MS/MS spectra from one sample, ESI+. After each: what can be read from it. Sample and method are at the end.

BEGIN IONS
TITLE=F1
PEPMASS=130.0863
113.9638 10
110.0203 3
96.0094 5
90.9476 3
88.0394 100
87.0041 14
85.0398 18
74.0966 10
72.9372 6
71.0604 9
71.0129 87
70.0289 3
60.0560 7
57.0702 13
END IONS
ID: Ion formula C6H12NO2+; adduct and structure open. This scan alone may not settle the call. Confidence 0.97. The spectrum may be mixed. Eluted at 4.2 min. CE 53.
Peaks:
  m/z 88.0394 C3H6NO2+
  m/z 74.0966 C4H12N+
  m/z 71.0129 C3H3O2+
  m/z 57.0702 C4H9+

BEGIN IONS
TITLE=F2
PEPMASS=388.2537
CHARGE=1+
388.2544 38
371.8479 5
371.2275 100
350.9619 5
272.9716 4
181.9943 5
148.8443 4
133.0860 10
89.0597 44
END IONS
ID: Tentatively Octaethylene glycol, OCCOCCOCCOCCOCCOCCOCCOCCO (C16H34O9, [M+NH4]+). Confidence 0.53. Eluted at 4.2 min. CE 53.
Peaks:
  m/z 388.2544 precursor
  m/z 371.2275 C16H35O9+
  m/z 133.0860 C6H13O3+
  m/z 89.0597 C4H9O2+
Candidates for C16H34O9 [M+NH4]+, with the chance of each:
  Octaethylene glycol, OCCOCCOCCOCCOCCOCCOCCOCCO 0.53
  other 0.47

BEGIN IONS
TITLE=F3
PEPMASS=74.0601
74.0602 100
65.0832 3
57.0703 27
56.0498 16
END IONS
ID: Best ion formula, uncertain: C3H8NO+. The spectrum may be mixed. Eluted at 4.2 min. CE 53.

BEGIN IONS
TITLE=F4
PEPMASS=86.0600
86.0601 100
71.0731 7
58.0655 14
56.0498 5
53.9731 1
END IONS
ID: C4H8NO+; most likely C4H7NO as [M+H]+. No structure assigned. Confidence 0.88. Eluted at 4.2 min. CE 53.
Peaks:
  m/z 86.0601 precursor
  m/z 58.0655 C3H8N+
  m/z 56.0498 C3H6N+
Candidates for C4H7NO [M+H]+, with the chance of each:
  2-Pyrrolidinone, OC1=NCCC1 0.07
  1-(aziridin-1-yl)ethanone, CC(=O)N1CC1 0.04
  other 0.89

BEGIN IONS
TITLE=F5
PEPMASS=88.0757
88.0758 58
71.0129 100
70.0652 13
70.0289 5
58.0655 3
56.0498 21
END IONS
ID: C4H10NO+; most likely C4H9NO as [M+H]+. No structure assigned. The spectrum may be mixed. Eluted at 4.3 min. CE 53.

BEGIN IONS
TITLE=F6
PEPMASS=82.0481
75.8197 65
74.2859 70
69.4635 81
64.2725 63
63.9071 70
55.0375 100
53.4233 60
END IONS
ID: Ion formula C4H5N2+; adduct and structure open. The selected precursor is its M+1 isotope peak. Eluted at 4.3 min. CE 53.

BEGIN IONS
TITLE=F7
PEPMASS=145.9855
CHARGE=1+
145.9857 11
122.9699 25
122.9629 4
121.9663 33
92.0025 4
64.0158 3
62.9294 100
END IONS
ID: Likely inorganic or metal-containing ion. Confidence 0.80. Eluted at 4.3 min. CE 53.

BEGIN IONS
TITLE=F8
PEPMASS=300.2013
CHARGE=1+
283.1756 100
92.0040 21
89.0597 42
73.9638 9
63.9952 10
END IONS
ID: Likely Hexaethylene glycol, OCCOCCOCCOCCOCCOCCO (C12H26O7, [M+NH4]+). This scan alone may not settle the call. Confidence 0.71. Eluted at 4.3 min. CE 53.
Peaks:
  m/z 283.1756 C12H27O7+
  m/z 89.0597 C4H9O2+ (piece *CCOCCO)
  m/z 63.9952 C4O+•
Candidates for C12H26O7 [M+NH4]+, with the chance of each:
  Hexaethylene glycol, OCCOCCOCCOCCOCCOCCO 0.71
  other 0.29

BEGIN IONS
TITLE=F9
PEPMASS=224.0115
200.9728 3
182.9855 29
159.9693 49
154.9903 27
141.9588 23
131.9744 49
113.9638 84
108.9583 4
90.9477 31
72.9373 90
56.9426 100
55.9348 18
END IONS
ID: Likely inorganic or metal-containing ion. Confidence 0.80. Eluted at 4.3 min. CE 53.

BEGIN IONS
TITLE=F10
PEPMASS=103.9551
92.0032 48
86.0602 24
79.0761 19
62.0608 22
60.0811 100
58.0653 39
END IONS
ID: No confident formula. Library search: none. Eluted at 4.3 min. CE 53.

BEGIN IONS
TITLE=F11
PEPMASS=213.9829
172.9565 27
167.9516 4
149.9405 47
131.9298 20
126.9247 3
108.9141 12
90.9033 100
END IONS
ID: Likely inorganic or metal-containing ion. Confidence 0.80. Eluted at 4.3 min. CE 53.

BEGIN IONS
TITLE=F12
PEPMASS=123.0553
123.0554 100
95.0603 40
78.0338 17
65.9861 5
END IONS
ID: C6H7N2O+; most likely C6H6N2O as [M+H]+. No structure assigned. Confidence 0.85. Eluted at 4.3 min. CE 53.
Peaks:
  m/z 123.0554 precursor
  m/z 95.0603 C5H7N2+
  m/z 78.0338 C5H4N+

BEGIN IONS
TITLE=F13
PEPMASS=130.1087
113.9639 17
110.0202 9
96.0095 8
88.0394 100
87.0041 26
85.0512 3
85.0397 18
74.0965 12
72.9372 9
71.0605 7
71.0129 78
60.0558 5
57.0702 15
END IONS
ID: C4H12N5+; most likely C4H11N5 as [M+H]+. No structure assigned. Some main peaks are unassigned, so the spectrum may be mixed. The spectrum may be mixed. Eluted at 4.3 min. CE 53.

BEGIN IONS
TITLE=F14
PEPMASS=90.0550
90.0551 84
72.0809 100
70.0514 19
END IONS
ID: Ion formula C3H8NO2+; adduct and structure open. This scan alone may not settle the call. Eluted at 4.3 min. CE 53.

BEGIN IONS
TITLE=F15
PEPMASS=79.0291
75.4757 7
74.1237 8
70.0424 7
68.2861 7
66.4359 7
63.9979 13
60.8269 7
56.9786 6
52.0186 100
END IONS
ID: C4H3N2+; most likely C4H2N2 as [M+H]+. No structure assigned. Confidence 0.93. Eluted at 4.4 min. CE 53.
Peaks:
  m/z 52.0186 C3H2N+
Candidates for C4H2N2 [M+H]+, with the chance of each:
  fumaronitrile, N#CC=CC#N 0.37
  other 0.63

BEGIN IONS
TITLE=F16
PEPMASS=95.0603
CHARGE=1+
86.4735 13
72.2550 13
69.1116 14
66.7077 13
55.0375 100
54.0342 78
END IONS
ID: Ion formula C5H7N2+; adduct and structure open. Some main peaks are unassigned, so the spectrum may be mixed. Eluted at 4.4 min. CE 53.

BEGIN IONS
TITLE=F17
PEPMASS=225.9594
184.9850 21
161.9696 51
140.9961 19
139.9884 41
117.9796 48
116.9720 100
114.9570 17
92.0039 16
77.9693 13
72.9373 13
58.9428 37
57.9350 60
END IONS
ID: Likely inorganic or metal-containing ion. Confidence 0.80. Eluted at 4.4 min. CE 53.

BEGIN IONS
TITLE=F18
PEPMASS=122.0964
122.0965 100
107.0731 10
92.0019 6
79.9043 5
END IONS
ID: C8H12N+; most likely C8H11N as [M+H]+. No structure assigned. Eluted at 4.4 min. CE 53.

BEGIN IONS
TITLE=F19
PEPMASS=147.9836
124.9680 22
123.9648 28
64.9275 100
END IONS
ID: Likely inorganic or metal-containing ion. Confidence 0.80. Eluted at 4.4 min. CE 53.

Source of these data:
Mass spectrometer: Thermo Q Exactive Orbitrap
Sample metadata: run type: blank
Title: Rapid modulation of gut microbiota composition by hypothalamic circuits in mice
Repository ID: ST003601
